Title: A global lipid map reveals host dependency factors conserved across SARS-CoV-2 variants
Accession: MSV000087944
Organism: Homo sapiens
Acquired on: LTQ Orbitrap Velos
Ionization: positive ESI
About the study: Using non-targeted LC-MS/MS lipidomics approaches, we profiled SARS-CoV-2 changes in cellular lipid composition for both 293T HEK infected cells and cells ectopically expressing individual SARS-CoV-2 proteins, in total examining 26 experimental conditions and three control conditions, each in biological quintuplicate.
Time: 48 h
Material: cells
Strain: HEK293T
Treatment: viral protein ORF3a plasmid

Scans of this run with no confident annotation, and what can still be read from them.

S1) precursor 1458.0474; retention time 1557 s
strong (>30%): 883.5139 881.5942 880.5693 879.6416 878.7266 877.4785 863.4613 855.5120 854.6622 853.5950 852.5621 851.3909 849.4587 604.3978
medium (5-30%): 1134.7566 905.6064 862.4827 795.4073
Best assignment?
Tentative composition C81H151O17P2+. Another ion of the same compound would help confirm this. Some main peaks are unassigned, so the spectrum may be mixed.

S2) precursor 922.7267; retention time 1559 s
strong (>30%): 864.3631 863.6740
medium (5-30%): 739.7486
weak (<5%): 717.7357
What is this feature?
Tentative composition C52H102NNaO8P+. Another ion of the same compound would help confirm this.

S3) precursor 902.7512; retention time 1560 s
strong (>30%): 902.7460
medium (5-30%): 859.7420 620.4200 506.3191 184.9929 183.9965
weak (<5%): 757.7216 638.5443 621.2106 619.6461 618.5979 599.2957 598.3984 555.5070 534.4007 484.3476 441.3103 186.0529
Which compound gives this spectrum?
Tentative composition C52H103NO8P+. The selected precursor is its M+2 isotope peak.

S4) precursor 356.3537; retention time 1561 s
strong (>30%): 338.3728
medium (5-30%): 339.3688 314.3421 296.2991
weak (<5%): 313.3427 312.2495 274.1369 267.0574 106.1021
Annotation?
The ion is C22H46NO2+. Some main peaks are unassigned, so the spectrum may be mixed.

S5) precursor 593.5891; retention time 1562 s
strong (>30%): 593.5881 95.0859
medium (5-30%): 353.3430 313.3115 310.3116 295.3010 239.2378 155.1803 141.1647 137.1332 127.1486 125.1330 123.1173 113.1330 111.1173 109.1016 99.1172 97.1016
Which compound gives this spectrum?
Candidate ion formulas, none certain: C39H77O3+ (92% of fragment height). If right, neutral C39H76O3, [M+H]+. Under C39H77O3+: main product ions: 353.3430 C23H45O2+, 313.3115 C20H41O2+, 295.3010 C20H39O+, 239.2378 C16H31O+, 155.1803 C11H23+, 141.1647 C10H21+, 137.1332 C10H17+, 127.1486 C9H19+, 125.1330 C9H17+, 123.1173 C9H15+, 113.1330 C8H17+, 111.1173 C8H15+, 109.1016 C8H13+, 99.1172 C7H15+, 97.1016 C7H13+, 95.0859 C7H11+.

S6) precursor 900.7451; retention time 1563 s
strong (>30%): 184.0384 [C4H11NO5P+]
medium (5-30%): 636.5947 [C40H78NO4+] 617.5733
weak (<5%): 643.6340 628.6246 627.6321 618.5552 616.5908 [C37H78NO5+] 615.5338 504.5050 323.3765
What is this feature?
Tentative composition C52H103NO8P+. A better scan would help confirm this.

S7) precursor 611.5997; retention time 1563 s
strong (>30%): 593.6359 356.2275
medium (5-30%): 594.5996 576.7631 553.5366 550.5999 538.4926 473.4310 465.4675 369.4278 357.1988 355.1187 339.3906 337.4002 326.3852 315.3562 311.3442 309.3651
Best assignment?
Tentative composition C39H79O4+. A better scan would help confirm this. Some main peaks are unassigned, so the spectrum may be mixed.

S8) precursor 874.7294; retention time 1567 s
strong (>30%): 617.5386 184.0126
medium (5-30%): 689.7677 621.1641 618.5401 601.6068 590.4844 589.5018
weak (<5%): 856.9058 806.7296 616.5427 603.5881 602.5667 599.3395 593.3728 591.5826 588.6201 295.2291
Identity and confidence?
Tentative composition C50H101NO8P+. A better scan would help confirm this.
